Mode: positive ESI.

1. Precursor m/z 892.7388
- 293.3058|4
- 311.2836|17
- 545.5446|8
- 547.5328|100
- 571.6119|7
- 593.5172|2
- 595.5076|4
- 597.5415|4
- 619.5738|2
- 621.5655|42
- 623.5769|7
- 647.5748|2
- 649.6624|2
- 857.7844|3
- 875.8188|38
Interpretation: The ion is C57H98NO6+. A better scan would help confirm this. Elutes at 26.6 min.
Assigned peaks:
  595.5076: C40H67O3+
  623.5769: C43H75O2+

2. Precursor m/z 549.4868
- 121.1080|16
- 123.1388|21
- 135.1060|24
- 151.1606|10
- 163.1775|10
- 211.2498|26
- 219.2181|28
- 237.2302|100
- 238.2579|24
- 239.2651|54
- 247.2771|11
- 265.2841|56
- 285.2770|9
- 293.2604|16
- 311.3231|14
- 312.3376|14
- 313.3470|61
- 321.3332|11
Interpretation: The ion is C35H65O4+. A better scan would help confirm this. Some main peaks are unassigned, so the spectrum may be mixed. Elutes at 27.2 min.

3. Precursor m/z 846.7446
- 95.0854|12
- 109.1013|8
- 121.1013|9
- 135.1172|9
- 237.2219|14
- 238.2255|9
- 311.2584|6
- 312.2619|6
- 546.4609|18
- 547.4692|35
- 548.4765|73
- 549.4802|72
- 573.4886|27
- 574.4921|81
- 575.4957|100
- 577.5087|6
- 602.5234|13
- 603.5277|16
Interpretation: Tentative composition C53H98NO6+. What was isolated is the M+2 isotope of that ion. Elutes at 26.8 min.

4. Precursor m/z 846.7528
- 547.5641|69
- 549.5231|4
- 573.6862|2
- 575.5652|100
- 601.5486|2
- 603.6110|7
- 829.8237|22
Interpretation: Tentative composition C53H100NO6+. A better scan would help confirm this. Elutes at 27.3 min.

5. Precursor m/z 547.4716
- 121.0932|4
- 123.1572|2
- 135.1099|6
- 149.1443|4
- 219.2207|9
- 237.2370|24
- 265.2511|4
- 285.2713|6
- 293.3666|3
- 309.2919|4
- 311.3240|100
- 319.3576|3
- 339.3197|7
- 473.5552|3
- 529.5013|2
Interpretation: The ion is C35H63O4+. A better scan would help confirm this. Some main peaks are unassigned, so the spectrum may be mixed. Elutes at 26.9 min.

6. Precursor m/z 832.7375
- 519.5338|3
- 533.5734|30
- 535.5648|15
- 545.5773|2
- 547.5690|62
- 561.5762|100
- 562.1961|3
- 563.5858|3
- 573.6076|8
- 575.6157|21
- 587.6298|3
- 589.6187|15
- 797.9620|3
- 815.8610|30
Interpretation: Tentative composition C52H98NO6+. Elutes at 27.0 min.

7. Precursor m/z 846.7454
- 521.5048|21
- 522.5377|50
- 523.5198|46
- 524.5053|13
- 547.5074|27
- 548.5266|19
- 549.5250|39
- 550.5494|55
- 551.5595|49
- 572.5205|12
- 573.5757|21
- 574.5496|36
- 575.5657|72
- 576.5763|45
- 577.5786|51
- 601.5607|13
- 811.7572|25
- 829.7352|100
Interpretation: Tentative composition C53H98NO6+. What was isolated is the M+2 isotope of that ion. Elutes at 27.1 min.

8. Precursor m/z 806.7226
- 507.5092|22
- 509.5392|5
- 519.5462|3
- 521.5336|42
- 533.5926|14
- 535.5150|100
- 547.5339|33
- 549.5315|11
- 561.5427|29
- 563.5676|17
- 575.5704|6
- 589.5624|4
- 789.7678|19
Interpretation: The ion is C50H96NO6+. A better scan would help confirm this. Elutes at 27.0 min.

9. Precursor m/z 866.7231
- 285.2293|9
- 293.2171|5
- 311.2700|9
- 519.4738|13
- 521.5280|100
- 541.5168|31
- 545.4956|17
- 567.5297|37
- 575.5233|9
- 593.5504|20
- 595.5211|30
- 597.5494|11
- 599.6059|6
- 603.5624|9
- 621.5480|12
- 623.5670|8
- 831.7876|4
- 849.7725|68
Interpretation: Tentative composition C55H96NO6+. Elutes at 26.6 min.

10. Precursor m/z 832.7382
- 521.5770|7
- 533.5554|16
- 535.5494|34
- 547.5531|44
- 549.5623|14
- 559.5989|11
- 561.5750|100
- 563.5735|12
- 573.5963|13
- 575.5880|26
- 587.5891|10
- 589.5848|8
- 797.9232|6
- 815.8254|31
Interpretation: Tentative composition C52H98NO6+. Elutes at 27.2 min.

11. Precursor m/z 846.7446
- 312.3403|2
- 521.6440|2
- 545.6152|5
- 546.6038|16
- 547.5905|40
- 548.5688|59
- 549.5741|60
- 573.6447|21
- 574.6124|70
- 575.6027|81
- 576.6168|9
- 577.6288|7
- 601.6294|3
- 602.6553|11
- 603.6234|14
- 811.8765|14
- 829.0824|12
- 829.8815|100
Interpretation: Tentative composition C53H98NO6+. What was isolated is the M+2 isotope of that ion. Elutes at 26.8 min.

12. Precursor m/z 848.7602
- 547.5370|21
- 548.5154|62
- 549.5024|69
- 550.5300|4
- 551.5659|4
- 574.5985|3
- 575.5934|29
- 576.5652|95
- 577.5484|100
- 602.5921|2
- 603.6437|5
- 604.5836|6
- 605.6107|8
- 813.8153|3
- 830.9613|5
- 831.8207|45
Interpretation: Tentative composition C53H100NO6+. What was isolated is the M+2 isotope of that ion. Elutes at 27.3 min.

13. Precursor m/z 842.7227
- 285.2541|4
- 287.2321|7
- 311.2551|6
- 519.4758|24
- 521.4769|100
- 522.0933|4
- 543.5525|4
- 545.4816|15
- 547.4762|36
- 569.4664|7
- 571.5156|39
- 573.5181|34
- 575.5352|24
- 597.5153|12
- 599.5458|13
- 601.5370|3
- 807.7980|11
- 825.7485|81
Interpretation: Tentative composition C53H96NO6+. Elutes at 26.7 min.

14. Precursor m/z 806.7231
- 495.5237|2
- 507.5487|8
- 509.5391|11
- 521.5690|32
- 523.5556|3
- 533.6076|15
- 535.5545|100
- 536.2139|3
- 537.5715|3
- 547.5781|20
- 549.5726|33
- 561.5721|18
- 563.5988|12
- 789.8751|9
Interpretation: Tentative composition C50H96NO6+. A better scan would help confirm this. Elutes at 27.1 min.

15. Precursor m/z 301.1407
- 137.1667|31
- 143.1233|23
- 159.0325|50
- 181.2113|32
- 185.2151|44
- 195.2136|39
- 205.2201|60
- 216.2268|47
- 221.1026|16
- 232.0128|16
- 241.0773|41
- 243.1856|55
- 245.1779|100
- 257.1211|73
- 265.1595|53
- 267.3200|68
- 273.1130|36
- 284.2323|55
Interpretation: The ion is C16H22NaO4+. This ion alone may not settle the call. Some main peaks are unassigned, so the spectrum may be mixed. Elutes at 26.6 min.

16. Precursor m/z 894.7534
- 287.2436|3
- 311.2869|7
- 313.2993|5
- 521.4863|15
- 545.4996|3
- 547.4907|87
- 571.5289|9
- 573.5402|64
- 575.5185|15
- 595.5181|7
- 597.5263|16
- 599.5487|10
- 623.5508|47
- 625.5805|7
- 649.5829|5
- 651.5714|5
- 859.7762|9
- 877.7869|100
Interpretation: Tentative composition C57H100NO6+. Elutes at 26.8 min.

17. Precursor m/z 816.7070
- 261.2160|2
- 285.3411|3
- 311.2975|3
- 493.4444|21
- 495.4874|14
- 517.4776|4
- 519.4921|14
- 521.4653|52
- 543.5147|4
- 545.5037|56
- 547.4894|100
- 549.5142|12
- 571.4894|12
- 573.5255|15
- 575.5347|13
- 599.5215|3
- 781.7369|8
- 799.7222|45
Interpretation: The ion is C51H94NO6+. Elutes at 26.6 min.

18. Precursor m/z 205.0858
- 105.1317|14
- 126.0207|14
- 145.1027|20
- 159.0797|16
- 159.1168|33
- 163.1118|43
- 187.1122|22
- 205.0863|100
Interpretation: Tentative composition C12H13O3+. The call may need more than this one scan. Elutes at 26.6 min.

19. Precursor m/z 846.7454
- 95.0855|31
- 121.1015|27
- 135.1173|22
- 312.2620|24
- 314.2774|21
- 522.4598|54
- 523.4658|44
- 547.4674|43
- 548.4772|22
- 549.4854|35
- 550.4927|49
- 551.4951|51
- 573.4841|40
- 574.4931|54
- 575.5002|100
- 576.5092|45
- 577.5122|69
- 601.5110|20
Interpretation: Tentative composition C53H98NO6+. What was isolated is the M+2 isotope of that ion. Elutes at 27.1 min.

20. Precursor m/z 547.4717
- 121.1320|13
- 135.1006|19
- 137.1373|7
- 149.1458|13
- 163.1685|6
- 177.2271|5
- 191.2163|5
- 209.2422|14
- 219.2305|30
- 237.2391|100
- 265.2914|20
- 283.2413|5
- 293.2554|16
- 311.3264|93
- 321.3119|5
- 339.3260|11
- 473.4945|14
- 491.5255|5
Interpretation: The ion is C35H63O4+. A better scan would help confirm this. Some main peaks are unassigned, so the spectrum may be mixed. Elutes at 26.7 min.

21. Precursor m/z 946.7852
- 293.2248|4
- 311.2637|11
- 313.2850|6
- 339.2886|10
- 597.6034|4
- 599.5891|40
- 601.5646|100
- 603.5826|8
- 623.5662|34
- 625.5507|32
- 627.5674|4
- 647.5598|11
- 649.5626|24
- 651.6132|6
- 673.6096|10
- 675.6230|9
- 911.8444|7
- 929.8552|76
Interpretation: Tentative composition C61H104NO6+. Class: Glycerolipids. Elutes at 27.2 min.
Assigned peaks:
  339.2886: C21H39O3+
  623.5662: C42H73NO2+•
  647.5598: C41H75O5+
  649.5626: C40H75NO5+•

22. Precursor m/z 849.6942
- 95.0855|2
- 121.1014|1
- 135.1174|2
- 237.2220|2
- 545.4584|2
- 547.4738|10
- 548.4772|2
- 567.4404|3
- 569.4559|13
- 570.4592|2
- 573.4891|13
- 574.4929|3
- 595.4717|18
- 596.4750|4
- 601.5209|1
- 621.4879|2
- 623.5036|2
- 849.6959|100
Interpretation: Tentative composition C53H94NaO6+. Elutes at 26.9 min.
Assigned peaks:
  95.0855: C7H11+
  121.1014: C9H13+
  135.1174: C10H15+
  237.2220: C16H29O+
  545.4584: C35H61O4+
  547.4738: C35H63O4+
  573.4891: C37H65O4+
  601.5209: C39H69O4+
  621.4879: C39H66NaO4+
  849.6959: C53H94NaO6+ (precursor)

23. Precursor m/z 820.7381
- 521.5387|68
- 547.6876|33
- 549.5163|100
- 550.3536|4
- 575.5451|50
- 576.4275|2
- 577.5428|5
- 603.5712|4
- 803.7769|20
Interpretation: Tentative composition C51H98NO6+. A better scan would help confirm this. Elutes at 27.2 min.

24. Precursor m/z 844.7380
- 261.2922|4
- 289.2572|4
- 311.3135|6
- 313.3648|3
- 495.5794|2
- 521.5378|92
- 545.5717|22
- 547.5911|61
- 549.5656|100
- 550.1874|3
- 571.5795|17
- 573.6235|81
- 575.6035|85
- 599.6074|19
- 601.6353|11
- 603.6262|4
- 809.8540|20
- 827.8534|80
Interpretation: Tentative composition C53H98NO6+. Elutes at 27.1 min.

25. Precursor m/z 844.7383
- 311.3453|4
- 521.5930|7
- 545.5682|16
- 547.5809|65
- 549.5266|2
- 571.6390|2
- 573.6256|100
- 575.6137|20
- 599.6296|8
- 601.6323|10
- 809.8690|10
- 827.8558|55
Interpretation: Tentative composition C53H98NO6+. Elutes at 26.9 min.

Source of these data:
Sample origin: Homo sapiens
Acquired on: LTQ Orbitrap Velos
Extract: chloroform/methanol lipid phase (MPLEx)
Treatment: Ebola virus infection
Time: 24 h
Material: hepatocarcinoma cell line cells
Method: lipidomics LC-MS/MS positive mode, LTQ Orbitrap Velos
Project: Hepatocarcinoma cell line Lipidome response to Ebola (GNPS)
